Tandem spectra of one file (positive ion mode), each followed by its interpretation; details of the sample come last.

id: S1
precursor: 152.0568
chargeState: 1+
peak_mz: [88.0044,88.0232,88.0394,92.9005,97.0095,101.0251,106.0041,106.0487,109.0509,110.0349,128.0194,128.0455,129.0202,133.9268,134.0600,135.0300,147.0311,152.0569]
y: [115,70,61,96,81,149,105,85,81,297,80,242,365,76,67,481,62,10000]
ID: Ion formula C5H6N5O+; adduct and structure open. RT = 0.4 min

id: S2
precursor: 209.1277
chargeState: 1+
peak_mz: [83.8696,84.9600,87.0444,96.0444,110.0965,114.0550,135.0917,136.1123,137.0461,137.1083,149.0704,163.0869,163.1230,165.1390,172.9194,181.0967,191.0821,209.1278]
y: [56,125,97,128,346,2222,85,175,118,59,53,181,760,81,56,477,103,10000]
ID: Neutral losses: C2H4 to 181.0967, CH2O2 to 163.1230. Fragments with one fitting formula: 163.1230 C10H15N2+, 137.0461 C5H5N4O+, 136.1123 C9H14N+, 114.0550 C5H8NO2+, 110.0965 C7H12N+, 96.0444 C5H6NO+. RT = 0.4 min

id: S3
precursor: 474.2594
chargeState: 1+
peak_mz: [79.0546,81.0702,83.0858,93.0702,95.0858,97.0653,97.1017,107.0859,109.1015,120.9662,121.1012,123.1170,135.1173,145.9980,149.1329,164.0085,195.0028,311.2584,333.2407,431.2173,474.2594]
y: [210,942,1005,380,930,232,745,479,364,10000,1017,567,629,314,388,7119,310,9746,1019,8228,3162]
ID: Ion formula C21H42NNaO7P+; adduct and structure open. Class: Glycerophospholipids. RT = 4.5 min

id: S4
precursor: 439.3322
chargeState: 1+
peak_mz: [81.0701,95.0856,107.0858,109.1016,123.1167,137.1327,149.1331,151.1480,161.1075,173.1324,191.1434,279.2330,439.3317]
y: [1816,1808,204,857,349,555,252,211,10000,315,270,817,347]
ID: Fragments: 161.1075 C10H13N2+, 95.0856 C7H11+, 81.0701 C6H9+. Ion formula probably C28H43N2O2+. RT = 4.7 min

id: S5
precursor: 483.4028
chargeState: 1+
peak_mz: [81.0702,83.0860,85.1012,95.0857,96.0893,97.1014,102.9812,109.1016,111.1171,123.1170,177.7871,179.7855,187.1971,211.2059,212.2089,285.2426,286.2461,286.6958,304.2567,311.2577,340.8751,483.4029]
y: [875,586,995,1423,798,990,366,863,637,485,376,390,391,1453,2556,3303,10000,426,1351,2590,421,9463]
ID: Fragments with one fitting formula: 111.1171 C8H15+, 109.1016 C8H13+, 97.1014 C7H13+, 95.0857 C7H11+, 85.1012 C6H13+, 83.0860 C6H11+, 81.0702 C6H9+. RT = 4.7 min

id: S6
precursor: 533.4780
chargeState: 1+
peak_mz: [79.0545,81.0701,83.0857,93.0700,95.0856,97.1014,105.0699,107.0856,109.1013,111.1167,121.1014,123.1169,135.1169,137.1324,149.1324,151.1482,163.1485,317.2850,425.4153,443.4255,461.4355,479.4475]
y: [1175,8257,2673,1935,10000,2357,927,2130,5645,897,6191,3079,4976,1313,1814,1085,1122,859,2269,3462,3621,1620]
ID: Ion C31H65O6+, likely [M+H]+ of C31H64O6; structure open. RT = 4.9 min

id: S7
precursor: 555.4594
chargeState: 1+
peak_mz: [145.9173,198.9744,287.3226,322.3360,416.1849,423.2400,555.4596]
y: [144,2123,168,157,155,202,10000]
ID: Ion formula probably C31H64NaO6+. Another ion of the same compound would help confirm this. RT = 5.0 min

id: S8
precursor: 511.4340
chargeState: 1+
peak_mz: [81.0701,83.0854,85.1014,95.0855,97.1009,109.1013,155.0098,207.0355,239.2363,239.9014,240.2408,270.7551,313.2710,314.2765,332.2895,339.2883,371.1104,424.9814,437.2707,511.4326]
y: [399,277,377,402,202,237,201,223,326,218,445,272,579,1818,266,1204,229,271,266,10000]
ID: Fragments with one fitting formula: 109.1013 C8H13+, 97.1009 C7H13+, 95.0855 C7H11+, 85.1014 C6H13+, 83.0854 C6H11+, 81.0701 C6H9+. RT = 5.3 min

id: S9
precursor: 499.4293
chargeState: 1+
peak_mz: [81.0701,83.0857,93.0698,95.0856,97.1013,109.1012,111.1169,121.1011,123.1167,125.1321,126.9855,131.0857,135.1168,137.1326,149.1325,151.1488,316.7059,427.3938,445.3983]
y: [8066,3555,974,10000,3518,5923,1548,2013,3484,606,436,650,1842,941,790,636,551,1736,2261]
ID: Formula candidates: C37H55+ 0.41. Neutral losses: 3 H2O to 445.3983. Fragments with one fitting formula: 135.1168 C10H15+, 123.1167 C9H15+, 121.1011 C9H13+, 109.1012 C8H13+, 97.1013 C7H13+, 95.0856 C7H11+, 83.0857 C6H11+, 81.0701 C6H9+. RT = 6.2 min

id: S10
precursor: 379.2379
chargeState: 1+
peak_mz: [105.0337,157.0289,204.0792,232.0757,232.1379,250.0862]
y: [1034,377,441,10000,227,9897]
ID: Octocrylene, CCCCC(CC)COC(=O)C(C#N)=C(c1ccccc1)c1ccccc1; C24H27NO2, [M+NH4]+. No standard was run. Class: Benzene and substituted derivatives. RT = 7.0 min.
Chance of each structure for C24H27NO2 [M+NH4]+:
  95% Octocrylene, CCCCC(CC)COC(=O)C(C#N)=C(c1ccccc1)c1ccccc1
  5% not listed

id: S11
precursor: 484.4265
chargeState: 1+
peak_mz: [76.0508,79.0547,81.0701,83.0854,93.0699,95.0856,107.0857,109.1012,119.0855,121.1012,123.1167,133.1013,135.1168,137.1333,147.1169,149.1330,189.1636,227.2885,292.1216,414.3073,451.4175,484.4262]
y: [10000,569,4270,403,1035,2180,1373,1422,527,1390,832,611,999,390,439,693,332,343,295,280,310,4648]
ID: Ion C31H54N3O+, likely [M+H]+ of C31H53N3O; structure open. Class: Prenol lipids. RT = 7.5 min

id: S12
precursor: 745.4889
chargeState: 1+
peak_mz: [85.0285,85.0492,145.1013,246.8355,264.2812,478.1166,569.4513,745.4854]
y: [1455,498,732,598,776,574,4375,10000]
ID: Fragments with one fitting formula: 145.1013 C11H13+, 85.0285 C4H5O2+. RT = 8.2 min

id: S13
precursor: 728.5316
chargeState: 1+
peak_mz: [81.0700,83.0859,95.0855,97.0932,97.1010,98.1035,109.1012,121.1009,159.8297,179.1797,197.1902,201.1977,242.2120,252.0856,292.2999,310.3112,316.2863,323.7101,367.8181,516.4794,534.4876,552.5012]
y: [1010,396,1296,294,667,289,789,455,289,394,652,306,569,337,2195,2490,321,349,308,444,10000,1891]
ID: Ion formula probably C40H74NO10+. RT = 8.3 min

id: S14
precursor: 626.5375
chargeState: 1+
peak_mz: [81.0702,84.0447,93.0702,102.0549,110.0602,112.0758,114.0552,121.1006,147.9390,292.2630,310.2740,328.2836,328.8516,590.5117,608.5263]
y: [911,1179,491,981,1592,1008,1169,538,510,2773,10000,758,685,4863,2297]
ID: Neutral losses: H2O to 608.5263. Fragments with one fitting formula: 114.0552 C5H8NO2+, 112.0758 C6H10NO+, 110.0602 C6H8NO+, 102.0549 C4H8NO2+, 84.0447 C4H6NO+, 81.0702 C6H9+. RT = 9.6 min

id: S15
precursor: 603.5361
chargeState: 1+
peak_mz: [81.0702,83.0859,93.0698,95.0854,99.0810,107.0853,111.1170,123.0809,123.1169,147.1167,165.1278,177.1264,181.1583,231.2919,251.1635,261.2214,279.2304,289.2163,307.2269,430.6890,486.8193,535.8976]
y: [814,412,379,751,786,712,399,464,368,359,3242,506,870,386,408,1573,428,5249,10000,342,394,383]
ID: Ion formula probably C39H71O4+. The call may need more than this one scan. RT = 12.3 min

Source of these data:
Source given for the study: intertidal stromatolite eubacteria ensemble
Instrument: Q Exactive
Study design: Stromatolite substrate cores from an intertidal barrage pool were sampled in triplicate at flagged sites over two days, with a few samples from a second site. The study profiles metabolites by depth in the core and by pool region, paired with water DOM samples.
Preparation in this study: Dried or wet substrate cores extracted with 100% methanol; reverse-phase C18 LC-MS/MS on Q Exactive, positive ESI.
Extract: methanol (100%)
Material: stromatolite substrate core
Setting: Middle of pool
Method: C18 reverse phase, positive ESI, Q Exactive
Time: day 2
Core depth: 0-1cm
Project: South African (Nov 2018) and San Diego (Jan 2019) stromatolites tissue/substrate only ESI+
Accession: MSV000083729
